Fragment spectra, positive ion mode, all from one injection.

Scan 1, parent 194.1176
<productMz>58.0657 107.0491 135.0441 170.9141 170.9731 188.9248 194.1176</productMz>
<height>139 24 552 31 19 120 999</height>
Likely formula C11H16NO2 ([M]+, ion C11H16NO2+). Class: Benzene and substituted derivatives. Confidence 0.84. Observed at 10.7 min.
Assigned peaks: 194.1176 = C11H16NO2+ (precursor); 135.0441 = C8H7O2+ loss of C3H9N; 107.0491 = C7H7O+ loss of C4H9NO; 58.0657 = C3H8N+
Chance of each structure for C11H16NO2 [M]+: (4-carboxyphenyl)methyl-trimethylazanium, C[N+](C)(C)Cc1ccc(C(=O)O)cc1 0.58; (3-carboxyphenyl)methyl-trimethylazanium, C[N+](C)(C)Cc1cccc(C(=O)O)c1 0.03; something else 0.39

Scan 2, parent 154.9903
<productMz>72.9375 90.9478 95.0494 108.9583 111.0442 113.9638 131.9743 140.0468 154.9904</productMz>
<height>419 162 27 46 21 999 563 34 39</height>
Reads as inorganic or metal-containing ion. Confidence 0.80. Observed at 10.8 min.

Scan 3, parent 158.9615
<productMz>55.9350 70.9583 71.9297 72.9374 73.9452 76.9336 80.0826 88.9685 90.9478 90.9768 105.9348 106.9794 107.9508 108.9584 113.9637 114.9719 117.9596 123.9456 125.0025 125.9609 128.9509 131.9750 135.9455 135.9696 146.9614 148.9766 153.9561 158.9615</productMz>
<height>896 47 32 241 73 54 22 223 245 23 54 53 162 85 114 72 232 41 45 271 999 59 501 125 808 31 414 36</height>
Reads as inorganic or metal-containing ion. Confidence 0.80. Observed at 10.6 min.

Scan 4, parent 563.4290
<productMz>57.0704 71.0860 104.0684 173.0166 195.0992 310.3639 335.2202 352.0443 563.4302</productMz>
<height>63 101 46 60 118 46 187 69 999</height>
Tentative composition C32H60NaO6+. Confidence 0.66. Observed at 7.2 min.
Assigned peaks: 563.4302 = C32H60NaO6+ (precursor); 335.2202 = C18H32NaO4+; 195.0992 = C9H16NaO3+; 71.0860 = C5H11+; 57.0704 = C4H9+
Chance of each structure for C32H60O6 [M+Na]+: CCCCCCCCC(=O)OCC(C)(COC(=O)CCCCCCCC)COC(=O)CCCCCCCC 0.43; something else 0.57

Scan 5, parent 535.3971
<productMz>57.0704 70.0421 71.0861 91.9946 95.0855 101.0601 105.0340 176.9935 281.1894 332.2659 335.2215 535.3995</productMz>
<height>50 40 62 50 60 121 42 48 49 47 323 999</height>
Low-mass fragments fit 101.0601 C5H9O2+, 95.0855 C7H11+, 71.0861 C5H11+, 57.0704 C4H9+. No formula scored well. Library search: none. Observed at 6.5 min.

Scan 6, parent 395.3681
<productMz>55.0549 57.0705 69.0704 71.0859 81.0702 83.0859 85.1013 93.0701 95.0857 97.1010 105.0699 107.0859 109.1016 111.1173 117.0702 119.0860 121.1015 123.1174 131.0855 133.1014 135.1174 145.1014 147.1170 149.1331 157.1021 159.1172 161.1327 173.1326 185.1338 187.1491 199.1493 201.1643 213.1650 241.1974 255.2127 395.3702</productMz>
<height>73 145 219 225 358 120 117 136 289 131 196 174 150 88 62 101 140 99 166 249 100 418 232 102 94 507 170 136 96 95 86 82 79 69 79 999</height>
Candidate ion formulas, none certain: C29H47+ 0.78. If C29H47+: peaks explained: 213.1650 C16H21+, 201.1643 C15H21+, 199.1493 C15H19+, 187.1491 C14H19+, 173.1326 C13H17+, 161.1327 C12H17+, 159.1172 C12H15+, 157.1021 C12H13+, 149.1331 C11H17+, 147.1170 C11H15+, 145.1014 C11H13+, 135.1174 C10H15+, 133.1014 C10H13+, 131.0855 C10H11+, 123.1174 C9H15+, 121.1015 C9H13+, 119.0860 C9H11+, 117.0702 C9H9+, 111.1173 C8H15+, 109.1016 C8H13+, 107.0859 C8H11+, 105.0699 C8H9+, 97.1010 C7H13+, 95.0857 C7H11+, 93.0701 C7H9+, 85.1013 C6H13+, 83.0859 C6H11+, 81.0702 C6H9+, 71.0859 C5H11+, 69.0704 C5H9+, 57.0705 C4H9+, 55.0549 C4H7+. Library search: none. Observed at 6.5 min.

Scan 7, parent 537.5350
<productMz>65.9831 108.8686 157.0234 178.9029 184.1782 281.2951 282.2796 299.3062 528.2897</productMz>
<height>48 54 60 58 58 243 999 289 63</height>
[M+H]+ of C34H68N2O2; probably N-[2-(hexadecanoylamino)ethyl]hexadecanamide, CCCCCCCCCCCCCCCC(=O)NCCNC(=O)CCCCCCCCCCCCCCC or a near isomer. Class: Fatty Acyls. Confidence 0.71. Observed at 9.7 min.
Assigned peaks: 299.3062 = C18H39N2O+; 282.2796 = C18H36NO+; 281.2951 = C18H37N2+
Chance of each structure for C34H68N2O2 [M+H]+: N-[2-(hexadecanoylamino)ethyl]hexadecanamide, CCCCCCCCCCCCCCCC(=O)NCCNC(=O)CCCCCCCCCCCCCCC 0.71; 2-hexyl-N-[2-(2-hexyldecanoylamino)ethyl]decanamide, CCCCCCCCC(CCCCCC)C(=O)NCCNC(=O)C(CCCCCC)CCCCCCCC 0.04; something else 0.25

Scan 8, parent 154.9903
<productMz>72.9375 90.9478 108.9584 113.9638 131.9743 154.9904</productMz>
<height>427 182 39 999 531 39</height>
Reads as inorganic or metal-containing ion. Confidence 0.80. Observed at 10.5 min.

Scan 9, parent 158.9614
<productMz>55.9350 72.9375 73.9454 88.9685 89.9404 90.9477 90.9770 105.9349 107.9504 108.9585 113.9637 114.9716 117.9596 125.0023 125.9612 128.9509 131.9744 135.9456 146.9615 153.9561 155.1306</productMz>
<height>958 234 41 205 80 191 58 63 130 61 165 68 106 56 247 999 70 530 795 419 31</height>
Reads as inorganic or metal-containing ion. Confidence 0.80. Observed at 10.8 min.

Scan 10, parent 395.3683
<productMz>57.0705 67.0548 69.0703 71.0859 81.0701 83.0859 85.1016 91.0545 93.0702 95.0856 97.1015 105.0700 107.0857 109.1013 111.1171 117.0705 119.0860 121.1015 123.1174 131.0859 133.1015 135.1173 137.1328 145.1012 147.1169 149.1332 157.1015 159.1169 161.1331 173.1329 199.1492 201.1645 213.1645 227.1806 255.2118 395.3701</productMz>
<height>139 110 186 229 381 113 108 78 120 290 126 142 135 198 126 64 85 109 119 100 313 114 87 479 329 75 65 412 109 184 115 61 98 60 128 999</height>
Candidate ion formulas, none certain: C29H47+ 0.75. If C29H47+: fragment formulas: 255.2118 C19H27+, 227.1806 C17H23+, 213.1645 C16H21+, 201.1645 C15H21+, 199.1492 C15H19+, 173.1329 C13H17+, 161.1331 C12H17+, 159.1169 C12H15+, 157.1015 C12H13+, 149.1332 C11H17+, 147.1169 C11H15+, 145.1012 C11H13+, 137.1328 C10H17+, 135.1173 C10H15+, 133.1015 C10H13+, 131.0859 C10H11+, 123.1174 C9H15+, 121.1015 C9H13+, 119.0860 C9H11+, 117.0705 C9H9+, 111.1171 C8H15+, 109.1013 C8H13+, 107.0857 C8H11+, 105.0700 C8H9+, 97.1015 C7H13+, 95.0856 C7H11+, 93.0702 C7H9+, 91.0545 C7H7+, 85.1016 C6H13+, 83.0859 C6H11+, 81.0701 C6H9+, 71.0859 C5H11+, 69.0703 C5H9+, 67.0548 C5H7+, 57.0705 C4H9+. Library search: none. Observed at 6.8 min.

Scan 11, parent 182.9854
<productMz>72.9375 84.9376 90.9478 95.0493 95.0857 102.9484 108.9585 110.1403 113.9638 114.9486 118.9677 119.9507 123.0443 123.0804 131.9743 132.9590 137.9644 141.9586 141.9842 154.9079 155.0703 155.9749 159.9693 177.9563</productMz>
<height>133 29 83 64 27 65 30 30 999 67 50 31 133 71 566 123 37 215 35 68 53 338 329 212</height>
Probably not a sample metabolite as such: iron adduct ion, FeC5H7N2O2+. Confidence 0.91. Observed at 10.5 min.

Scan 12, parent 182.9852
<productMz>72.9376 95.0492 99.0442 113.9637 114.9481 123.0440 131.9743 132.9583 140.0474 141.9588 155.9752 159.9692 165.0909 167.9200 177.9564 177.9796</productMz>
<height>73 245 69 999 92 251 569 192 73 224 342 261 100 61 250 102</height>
Reads as inorganic or metal-containing ion. Confidence 0.80. Observed at 10.8 min.

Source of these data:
Source: Homo sapiens
Mass spectrometer: Q Exactive
Sample metadata: treatment: bacteriophage therapy with antibiotics; method: C18 reverse phase, positive ESI, Q Exactive; time: day 2; clinical group: Staphylococcus aureus device infection; extract: methanol-water (4:1); material: saliva swab
Study: Bacteriophage
Keywords: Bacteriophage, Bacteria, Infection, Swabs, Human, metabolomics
